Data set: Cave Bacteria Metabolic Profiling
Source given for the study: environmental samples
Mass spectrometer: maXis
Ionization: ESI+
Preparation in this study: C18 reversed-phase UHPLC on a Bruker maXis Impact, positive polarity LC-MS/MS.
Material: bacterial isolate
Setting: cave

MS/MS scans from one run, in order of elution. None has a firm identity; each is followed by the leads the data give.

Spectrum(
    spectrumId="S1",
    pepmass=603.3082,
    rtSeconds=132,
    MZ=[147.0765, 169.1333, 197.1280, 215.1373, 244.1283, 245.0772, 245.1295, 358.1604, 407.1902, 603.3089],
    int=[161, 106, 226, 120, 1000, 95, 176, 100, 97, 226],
    annotation=["C5H11N2O3+", "C9H17N2O+", "C10H17N2O2+", "", "C10H18N3O4+", "", "", "C15H24N3O7+", "", "precursor"]
)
Tentatively CC(C)C(N)C(=O)N1CCCC1C(=O)NC(Cc1ccc(O)cc1)C(=O)N1CCCC1C(=O)NC(CCC(N)=O)C(=O)O or a related isomer (C29H42N6O8, [M+H]+). Class: Polypeptides. This scan alone may not settle the call. (p = 0.69).
Candidates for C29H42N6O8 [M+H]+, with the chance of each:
- CC(C)C(N)C(=O)N1CCCC1C(=O)NC(Cc1ccc(O)cc1)C(=O)N1CCCC1C(=O)NC(CCC(N)=O)C(=O)O 69%
- none of these 31%

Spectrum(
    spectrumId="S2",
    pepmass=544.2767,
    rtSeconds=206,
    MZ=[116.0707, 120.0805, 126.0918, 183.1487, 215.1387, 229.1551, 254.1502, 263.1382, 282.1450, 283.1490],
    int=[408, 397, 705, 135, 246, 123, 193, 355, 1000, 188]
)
By mass alone: 116.0707 C5H10NO2+. No confident formula. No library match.

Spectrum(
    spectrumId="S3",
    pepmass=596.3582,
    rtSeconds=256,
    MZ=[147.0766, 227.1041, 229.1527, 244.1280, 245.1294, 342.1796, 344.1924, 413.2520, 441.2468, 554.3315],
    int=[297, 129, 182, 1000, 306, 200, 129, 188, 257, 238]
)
No confident formula. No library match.

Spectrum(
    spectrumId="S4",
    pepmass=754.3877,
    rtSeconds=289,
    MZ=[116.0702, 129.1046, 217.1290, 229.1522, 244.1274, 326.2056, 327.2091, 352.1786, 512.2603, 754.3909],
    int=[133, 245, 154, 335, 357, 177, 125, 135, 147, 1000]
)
By mass alone: 116.0702 C5H10NO2+. No confident formula. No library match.

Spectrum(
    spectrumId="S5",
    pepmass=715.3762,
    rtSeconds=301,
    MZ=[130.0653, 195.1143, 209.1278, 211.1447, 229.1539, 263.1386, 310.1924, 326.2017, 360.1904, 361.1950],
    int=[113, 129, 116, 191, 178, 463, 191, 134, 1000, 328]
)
Candidate ion formulas, none certain: C45H51N2O6+, score 0.14. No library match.

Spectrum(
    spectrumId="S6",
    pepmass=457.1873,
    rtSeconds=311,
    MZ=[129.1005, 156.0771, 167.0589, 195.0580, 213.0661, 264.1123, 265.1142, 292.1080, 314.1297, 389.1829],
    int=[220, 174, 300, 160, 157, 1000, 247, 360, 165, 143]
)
No confident formula. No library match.

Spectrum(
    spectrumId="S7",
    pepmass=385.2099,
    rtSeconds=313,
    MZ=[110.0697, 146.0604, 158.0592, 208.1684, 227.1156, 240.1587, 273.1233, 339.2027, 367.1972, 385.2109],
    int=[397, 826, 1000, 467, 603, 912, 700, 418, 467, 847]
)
Losses from the precursor: H2O to 367.1972, CH2O2 to 339.2027. Candidate ion formulas, none certain: C20H30N2NaO4+, score 0.08. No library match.

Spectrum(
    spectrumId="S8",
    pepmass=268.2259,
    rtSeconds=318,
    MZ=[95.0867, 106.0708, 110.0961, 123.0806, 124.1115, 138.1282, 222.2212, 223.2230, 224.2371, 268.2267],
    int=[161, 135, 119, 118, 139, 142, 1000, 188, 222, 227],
    annotation=["C7H11+", "", "C7H12N+", "C8H11O+", "C8H14N+", "C9H16N+", "C15H28N+ (CH2O2 lost)", "", "C15H30N+ (CO2 lost)", "precursor"]
)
Best ion formula, uncertain: C16H30NO2+. (p = 0.84)

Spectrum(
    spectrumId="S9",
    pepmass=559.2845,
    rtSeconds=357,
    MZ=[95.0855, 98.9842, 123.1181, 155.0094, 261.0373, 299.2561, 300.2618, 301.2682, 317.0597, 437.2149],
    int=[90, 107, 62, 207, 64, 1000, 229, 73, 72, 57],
    annotation=["C7H11+", "H4O4P+", "C9H15+", "C3H8O5P+", "", "C18H35O3+", "", "", "C9H18O10P+", ""]
)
Likely formula C24H47O12P ([M+H]+, ion C24H48O12P+). Class: Glycerophospholipids. This scan alone may not settle the call. (p = 0.92)

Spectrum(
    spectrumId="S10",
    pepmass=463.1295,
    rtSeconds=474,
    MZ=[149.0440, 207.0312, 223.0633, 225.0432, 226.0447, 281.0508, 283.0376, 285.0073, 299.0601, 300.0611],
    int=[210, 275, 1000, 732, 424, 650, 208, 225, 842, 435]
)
No confident formula. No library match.

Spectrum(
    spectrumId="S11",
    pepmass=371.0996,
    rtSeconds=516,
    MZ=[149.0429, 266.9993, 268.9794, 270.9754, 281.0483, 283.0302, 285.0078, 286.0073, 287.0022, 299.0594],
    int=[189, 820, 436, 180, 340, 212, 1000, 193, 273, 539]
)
No confident formula. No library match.

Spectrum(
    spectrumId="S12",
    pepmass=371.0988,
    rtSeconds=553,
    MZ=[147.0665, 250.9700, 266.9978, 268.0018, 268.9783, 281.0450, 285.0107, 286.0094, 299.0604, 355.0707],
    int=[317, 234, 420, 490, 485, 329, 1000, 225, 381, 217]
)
Reads as siloxane background ion. This scan alone may not settle the call. (p = 0.93)

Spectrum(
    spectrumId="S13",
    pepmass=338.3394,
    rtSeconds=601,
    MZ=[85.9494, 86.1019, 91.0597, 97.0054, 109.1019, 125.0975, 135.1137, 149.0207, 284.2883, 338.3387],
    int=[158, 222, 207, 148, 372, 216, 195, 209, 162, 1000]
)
By mass alone: 109.1019 C8H13+. No confident formula. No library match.
